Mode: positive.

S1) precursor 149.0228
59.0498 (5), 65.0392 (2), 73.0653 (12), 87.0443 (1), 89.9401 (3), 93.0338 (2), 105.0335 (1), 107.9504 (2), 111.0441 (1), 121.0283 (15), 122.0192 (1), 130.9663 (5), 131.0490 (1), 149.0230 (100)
Ion formula C8H5O3+; adduct and structure open. A better scan would help confirm this. tR 33 s.

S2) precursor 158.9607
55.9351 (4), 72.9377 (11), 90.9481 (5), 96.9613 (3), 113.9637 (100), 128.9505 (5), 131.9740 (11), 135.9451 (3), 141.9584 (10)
Likely inorganic or metal-containing ion. Confidence 0.80. tR 34 s.

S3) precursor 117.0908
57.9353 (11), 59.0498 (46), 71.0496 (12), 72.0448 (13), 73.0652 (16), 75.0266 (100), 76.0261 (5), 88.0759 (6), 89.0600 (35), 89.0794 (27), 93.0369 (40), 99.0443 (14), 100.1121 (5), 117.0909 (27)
Ion formula C6H13O2+; adduct and structure open. Possibly formed in the source. Much of the strong signal is not assigned to this ion. tR 34 s.

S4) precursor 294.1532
115.0388 (16, C5H7O3+), 129.0177 (13, C5H5O4+), 157.0491 (100, C7H9O4+), 158.0525 (5)
Likely Triethyl citrate, CCOC(=O)CC(O)(CC(=O)OCC)C(=O)OCC (C12H20O7, [M+NH4]+). Class: Carboxylic acids and derivatives. Confidence 0.87. tR 34 s.
Possible structures for C12H20O7 [M+NH4]+ (probability): 87% Triethyl citrate, CCOC(=O)CC(O)(CC(=O)OCC)C(=O)OCC; 13% something else

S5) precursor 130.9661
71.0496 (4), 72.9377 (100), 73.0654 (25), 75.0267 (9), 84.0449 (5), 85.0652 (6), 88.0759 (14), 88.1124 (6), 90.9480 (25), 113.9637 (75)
Reads as iron adduct ion (FeC2H5NO2+). Confidence 0.97. tR 36 s.

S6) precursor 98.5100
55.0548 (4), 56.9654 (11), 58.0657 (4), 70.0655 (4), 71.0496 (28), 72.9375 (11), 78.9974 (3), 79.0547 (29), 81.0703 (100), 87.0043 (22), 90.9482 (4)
Formula: undetermined. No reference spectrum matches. tR 37 s.

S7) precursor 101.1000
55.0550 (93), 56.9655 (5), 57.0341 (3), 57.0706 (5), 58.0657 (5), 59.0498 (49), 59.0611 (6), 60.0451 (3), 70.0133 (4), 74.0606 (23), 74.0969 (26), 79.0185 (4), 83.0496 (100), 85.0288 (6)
Formula: undetermined. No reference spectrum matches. tR 38 s.

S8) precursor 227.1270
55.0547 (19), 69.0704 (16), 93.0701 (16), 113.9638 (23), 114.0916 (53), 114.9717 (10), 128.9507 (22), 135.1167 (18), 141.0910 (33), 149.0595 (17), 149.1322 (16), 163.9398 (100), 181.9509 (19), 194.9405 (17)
C12H19O4+; most likely C12H18O4 as [M+H]+. No structure assigned. Much of the strong signal is not assigned to this ion. tR 38 s.

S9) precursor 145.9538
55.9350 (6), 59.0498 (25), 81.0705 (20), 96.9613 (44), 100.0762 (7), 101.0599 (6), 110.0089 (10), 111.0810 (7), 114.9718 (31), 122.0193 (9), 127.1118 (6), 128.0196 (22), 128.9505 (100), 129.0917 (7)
Reads as chromium adduct ion (CrCH4NO4+). Confidence 0.53. tR 39 s.

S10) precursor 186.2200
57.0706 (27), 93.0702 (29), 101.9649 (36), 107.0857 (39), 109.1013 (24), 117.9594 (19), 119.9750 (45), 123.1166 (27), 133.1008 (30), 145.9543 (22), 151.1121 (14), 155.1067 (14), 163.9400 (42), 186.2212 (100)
Ion formula probably C12H28N+. Much of the strong signal is not assigned to this ion. tR 40 s.

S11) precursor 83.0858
55.0549 (100, C4H7+ (loss of C2H4)), 56.0502 (15), 59.9711 (8), 79.9769 (9), 80.0349 (9), 83.0863 (10, C6H11+ (precursor))
C6H11+; most likely C6H12O as [M+H-H2O]+. No structure assigned. A better scan would help confirm this. Confidence 0.84. tR 40 s.
Possible structures for C6H12O [M+H-H2O]+ (probability): 19% 2-HEXEN-1-OL, CCCC=CCO; 6% Cyclohexanol, OC1CCCCC1; 5% 1-hexen-3-ol, C=CC(O)CCC; 70% something else

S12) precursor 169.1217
81.0704 (34, C6H9+ (loss of C4H8O2)), 93.0702 (80, C7H9+ (loss of C3H8O2)), 95.0859 (23, C7H11+ (loss of C3H6O2)), 96.9611 (22), 105.0702 (16, C8H9+ (loss of C2H8O2)), 107.0856 (78, C8H11+ (loss of C2H6O2)), 109.0647 (25, C7H9O+ (loss of C3H8O)), 109.1013 (39, C8H13+ (loss of C2H4O2)), 111.0804 (15, C7H11O+ (loss of C3H6O)), 114.9718 (16), 123.1169 (51, C9H15+ (loss of CH2O2)), 128.9506 (100), 133.1009 (49, C10H13+ (loss of 2 H2O)), 151.1114 (36, C10H15O+ (loss of H2O))
C10H17O2+; most likely C10H16O2 as [M+H]+. No structure assigned. Confidence 0.96. tR 40 s.

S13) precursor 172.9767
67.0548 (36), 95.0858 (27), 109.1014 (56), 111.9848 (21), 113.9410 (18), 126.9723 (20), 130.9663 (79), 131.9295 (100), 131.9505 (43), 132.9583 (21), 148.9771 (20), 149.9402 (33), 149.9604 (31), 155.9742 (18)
Likely inorganic or metal-containing ion. Confidence 0.80. tR 41 s.

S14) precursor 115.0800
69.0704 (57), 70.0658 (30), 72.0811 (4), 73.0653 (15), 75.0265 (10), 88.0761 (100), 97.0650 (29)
Formula: undetermined. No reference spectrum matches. tR 41 s.

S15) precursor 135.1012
59.0498 (3), 73.0653 (100, C4H9O+ (loss of C2H6O2)), 89.0601 (20, C4H9O2+ (loss of C2H6O))
Likely 2-(2-Ethoxyethoxy)ethanol, CCOCCOCCO (C6H14O3, [M+H]+). Class: Organooxygen compounds. Confidence 0.80. tR 43 s.
Possible structures for C6H14O3 [M+H]+ (probability): 80% 2-(2-Ethoxyethoxy)ethanol, CCOCCOCCO; 20% something else

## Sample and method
Organisms in the study include: Bacteria, Fungi
Mass spectrometer: Q Exactive Plus
Sample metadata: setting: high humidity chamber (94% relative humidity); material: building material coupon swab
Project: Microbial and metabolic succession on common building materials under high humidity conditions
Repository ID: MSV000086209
